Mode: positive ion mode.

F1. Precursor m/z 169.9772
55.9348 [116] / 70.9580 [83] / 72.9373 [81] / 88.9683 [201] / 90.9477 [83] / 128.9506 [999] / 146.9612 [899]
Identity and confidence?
Likely inorganic or metal-containing ion. RT 6.3 min.

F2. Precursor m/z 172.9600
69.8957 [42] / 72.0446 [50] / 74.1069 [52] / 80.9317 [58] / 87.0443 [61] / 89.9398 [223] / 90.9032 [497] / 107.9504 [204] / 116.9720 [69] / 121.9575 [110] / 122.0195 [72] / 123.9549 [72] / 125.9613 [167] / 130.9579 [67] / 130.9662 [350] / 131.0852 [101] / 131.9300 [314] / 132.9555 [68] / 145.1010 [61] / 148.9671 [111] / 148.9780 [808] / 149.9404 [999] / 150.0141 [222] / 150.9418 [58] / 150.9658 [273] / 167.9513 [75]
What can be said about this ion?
Likely inorganic or metal-containing ion. RT 6.4 min.

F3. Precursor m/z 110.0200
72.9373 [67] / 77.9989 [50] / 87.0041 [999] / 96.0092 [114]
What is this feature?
Reads as magnesium adduct ion (MgC2H4N3O+). A better scan would help confirm this. RT 6.4 min.

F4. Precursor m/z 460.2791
49.9992 [54] <CHNNa+> / 104.9000 [57] / 107.1141 [56] / 176.9921 [498] <C3H7NaO5P+> / 226.1667 [60] / 234.8480 [72] / 308.1324 [62] / 391.8223 [65] / 417.2374 [999] <C19H39NaO6P+ (C2H5N lost)> / 418.2381 [92] / 418.6628 [69] / 460.2794 [112] <C21H44NNaO6P+ precursor>
What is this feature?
Probably LPE O-16:1, C21H44NO6P, as [M+Na]+. Another ion of the same compound would help confirm this. RT 6.4 min.

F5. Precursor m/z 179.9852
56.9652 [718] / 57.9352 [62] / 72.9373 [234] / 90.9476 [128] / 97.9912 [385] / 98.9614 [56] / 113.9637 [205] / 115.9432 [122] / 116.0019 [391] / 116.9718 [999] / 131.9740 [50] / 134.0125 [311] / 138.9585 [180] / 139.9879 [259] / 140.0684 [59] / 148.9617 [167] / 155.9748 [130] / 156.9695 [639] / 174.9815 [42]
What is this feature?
Likely inorganic or metal-containing ion. RT 6.4 min.

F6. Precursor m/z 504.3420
80.9368 [57] / 86.0965 [321] <C5H12N+> / 86.9755 [57] / 89.0393 [66] <C7H5+> / 90.0958 [69] / 104.1068 [999] <C5H14NO+> / 125.8422 [59] / 340.9135 [73] / 383.2566 [76] <C18H40O6P+> / 435.7366 [68] / 445.2687 [574] <C21H43NaO6P+ (C3H9N lost)> / 504.3431 [129] <C24H52NNaO6P+ precursor>
Annotation?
Tentatively the lipid LPC O-16:0 (C24H52NO6P, [M+Na]+). RT 6.4 min.

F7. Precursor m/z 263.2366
55.0547 [60] <C4H7+> / 57.0703 [89] <C4H9+> / 64.9777 [51] / 67.0545 [300] <C5H7+> / 69.0701 [89] <C5H9+> / 71.0857 [53] <C5H11+> / 79.0543 [68] <C6H7+> / 81.0700 [550] <C6H9+> / 83.0856 [108] <C6H11+> / 85.0647 [49] <C5H9O+> / 91.0543 [63] <C7H7+> / 93.0698 [145] <C7H9+> / 95.0855 [546] <C7H11+> / 97.0647 [30] <C6H9O+> / 97.1010 [66] <C7H13+> / 99.0802 [28] <C6H11O+> / 105.0697 [87] <C8H9+> / 107.0854 [137] <C8H11+> / 109.1011 [314] <C8H13+> / 119.0856 [138] <C9H11+> / 121.1010 [254] <C9H13+> / 123.1169 [158] <C9H15+> / 133.1010 [139] <C10H13+> / 135.1167 [202] <C10H15+> / 137.0954 [23] <C9H13O+> / 137.1323 [51] <C10H17+> / 147.1167 [136] <C11H15+> / 149.1329 [165] <C11H17+> / 151.1478 [51] <C11H19+> / 161.1321 [97] <C12H17+> / 163.1482 [119] <C12H19+> / 175.1485 [103] <C13H19+ (C5H12O lost)> / 189.1636 [28] <C14H21+ (C4H10O lost)> / 245.2262 [344] <C18H29+ (H2O lost)> / 246.2301 [60] / 263.2366 [999] <C18H31O+ precursor>
Annotation?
Composition C18H31O+; not identified further. Class: Fatty Acyls. RT 6.4 min.

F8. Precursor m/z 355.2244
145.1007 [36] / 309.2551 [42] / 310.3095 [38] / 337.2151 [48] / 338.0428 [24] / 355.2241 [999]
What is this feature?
Tentative composition C21H32NaO3+. RT 6.5 min.

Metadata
Source: Rattus
Acquired on: Q Exactive
Preparation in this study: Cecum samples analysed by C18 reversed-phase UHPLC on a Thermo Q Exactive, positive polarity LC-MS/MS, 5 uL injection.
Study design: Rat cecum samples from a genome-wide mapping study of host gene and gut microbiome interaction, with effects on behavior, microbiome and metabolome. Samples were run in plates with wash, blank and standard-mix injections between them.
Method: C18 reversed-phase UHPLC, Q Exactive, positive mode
Material: cecum
Project: SEED - Rat Cecum
Keywords: SEED, CMI, rat, cecum
